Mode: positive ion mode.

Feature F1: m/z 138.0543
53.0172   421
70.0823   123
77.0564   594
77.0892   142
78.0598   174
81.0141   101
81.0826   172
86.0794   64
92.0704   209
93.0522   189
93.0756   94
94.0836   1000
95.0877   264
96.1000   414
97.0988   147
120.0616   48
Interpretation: Best ion formula, uncertain: C7H8NO2+. This scan alone may not settle the call. RT 0.9 min.

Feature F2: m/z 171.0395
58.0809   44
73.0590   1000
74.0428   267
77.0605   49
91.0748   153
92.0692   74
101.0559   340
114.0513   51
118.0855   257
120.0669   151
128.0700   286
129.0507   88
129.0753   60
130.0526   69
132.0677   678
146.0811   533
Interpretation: Best ion formula, uncertain: C9H8NaO2+. Another ion of the same compound would help confirm this. Some main peaks are unassigned, so the spectrum may be mixed. RT 0.9 min.

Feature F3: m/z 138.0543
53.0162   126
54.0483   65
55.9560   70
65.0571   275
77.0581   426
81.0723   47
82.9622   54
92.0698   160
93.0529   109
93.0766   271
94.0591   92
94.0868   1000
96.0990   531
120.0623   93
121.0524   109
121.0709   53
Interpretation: The ion is C7H8NO2+. This scan alone may not settle the call. RT 0.9 min.

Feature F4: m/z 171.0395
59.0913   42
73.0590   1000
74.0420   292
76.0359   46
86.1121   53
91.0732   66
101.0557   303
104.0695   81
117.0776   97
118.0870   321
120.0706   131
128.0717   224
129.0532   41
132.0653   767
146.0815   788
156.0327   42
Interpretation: Best ion formula, uncertain: C9H8NaO2+. Another ion of the same compound would help confirm this. Some main peaks are unassigned, so the spectrum may be mixed. RT 0.9 min.

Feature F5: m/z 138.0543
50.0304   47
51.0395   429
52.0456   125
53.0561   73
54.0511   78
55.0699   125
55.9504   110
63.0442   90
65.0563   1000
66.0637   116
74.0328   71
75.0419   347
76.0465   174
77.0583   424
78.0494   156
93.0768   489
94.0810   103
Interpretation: Best ion formula, uncertain: C7H8NO2+. Some main peaks are unassigned, so the spectrum may be mixed. RT 0.9 min.

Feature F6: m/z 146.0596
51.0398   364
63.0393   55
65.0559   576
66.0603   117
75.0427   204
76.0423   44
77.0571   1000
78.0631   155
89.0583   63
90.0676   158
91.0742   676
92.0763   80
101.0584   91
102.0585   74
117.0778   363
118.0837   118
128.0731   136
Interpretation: The ion is C9H8NO+. This scan alone may not settle the call. Some main peaks are unassigned, so the spectrum may be mixed. RT 0.9 min.

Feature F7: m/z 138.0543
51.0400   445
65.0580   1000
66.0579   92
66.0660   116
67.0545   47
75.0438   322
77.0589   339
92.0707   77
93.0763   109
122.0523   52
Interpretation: Best ion formula, uncertain: C7H8NO2+. Some main peaks are unassigned, so the spectrum may be mixed. RT 0.9 min.

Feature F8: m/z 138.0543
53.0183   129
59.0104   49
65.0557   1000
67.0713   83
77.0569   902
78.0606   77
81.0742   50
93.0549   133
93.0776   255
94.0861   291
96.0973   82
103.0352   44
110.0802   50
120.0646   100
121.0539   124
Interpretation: Best ion formula, uncertain: C7H8NO2+. This scan alone may not settle the call. Some main peaks are unassigned, so the spectrum may be mixed. RT 0.9 min.

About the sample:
Sample origin: Antarctic bacteria
Instrument: Agilent QTOF
Study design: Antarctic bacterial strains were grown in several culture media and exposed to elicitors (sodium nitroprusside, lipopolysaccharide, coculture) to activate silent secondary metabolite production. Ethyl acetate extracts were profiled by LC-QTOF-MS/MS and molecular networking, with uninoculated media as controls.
Treatment: untreated control
Medium: M1
Data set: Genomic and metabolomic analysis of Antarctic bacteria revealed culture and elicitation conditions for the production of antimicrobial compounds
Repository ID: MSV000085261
